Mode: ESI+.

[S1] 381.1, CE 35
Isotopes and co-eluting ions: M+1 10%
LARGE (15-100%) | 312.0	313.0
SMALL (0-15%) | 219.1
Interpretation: Likely inorganic or metal-containing ion. A better scan would help confirm this. Confidence 0.78. Elutes at 380 s.

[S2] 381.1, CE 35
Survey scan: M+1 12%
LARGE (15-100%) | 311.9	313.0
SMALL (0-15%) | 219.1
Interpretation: Likely inorganic or metal-containing ion. Confidence 0.80. Elutes at 382 s.

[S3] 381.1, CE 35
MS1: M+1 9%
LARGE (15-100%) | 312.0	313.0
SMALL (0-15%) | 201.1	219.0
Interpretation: Likely inorganic or metal-containing ion. A better scan would help confirm this. Confidence 0.78. Elutes at 383 s.

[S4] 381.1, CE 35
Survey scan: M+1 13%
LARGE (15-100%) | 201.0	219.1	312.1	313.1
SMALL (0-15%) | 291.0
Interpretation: Likely inorganic or metal-containing ion. A better scan would help confirm this. Confidence 0.78. Elutes at 385 s.

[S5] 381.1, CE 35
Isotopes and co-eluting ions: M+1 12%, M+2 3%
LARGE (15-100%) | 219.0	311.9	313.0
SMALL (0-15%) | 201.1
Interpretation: Likely inorganic or metal-containing ion. Confidence 0.65. Elutes at 388 s.

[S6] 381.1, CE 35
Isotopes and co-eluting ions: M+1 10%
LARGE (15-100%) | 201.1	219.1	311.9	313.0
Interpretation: Likely inorganic or metal-containing ion. A better scan would help confirm this. Confidence 0.78. Elutes at 391 s.

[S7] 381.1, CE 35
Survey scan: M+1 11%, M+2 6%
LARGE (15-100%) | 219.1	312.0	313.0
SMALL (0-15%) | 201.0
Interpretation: Likely inorganic or metal-containing ion. Confidence 0.65. Elutes at 407 s.

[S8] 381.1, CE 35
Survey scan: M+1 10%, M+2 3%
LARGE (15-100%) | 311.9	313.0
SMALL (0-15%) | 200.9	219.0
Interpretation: Likely inorganic or metal-containing ion. A better scan would help confirm this. Confidence 0.78. Elutes at 410 s.

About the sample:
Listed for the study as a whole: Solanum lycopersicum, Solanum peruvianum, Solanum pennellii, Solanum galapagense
Acquired on: LTQ-FT (Thermo Fisher Scientific)
Run details: organism: Solanum peruvianum; cultivar: LA3858; tissue: fruit
Project: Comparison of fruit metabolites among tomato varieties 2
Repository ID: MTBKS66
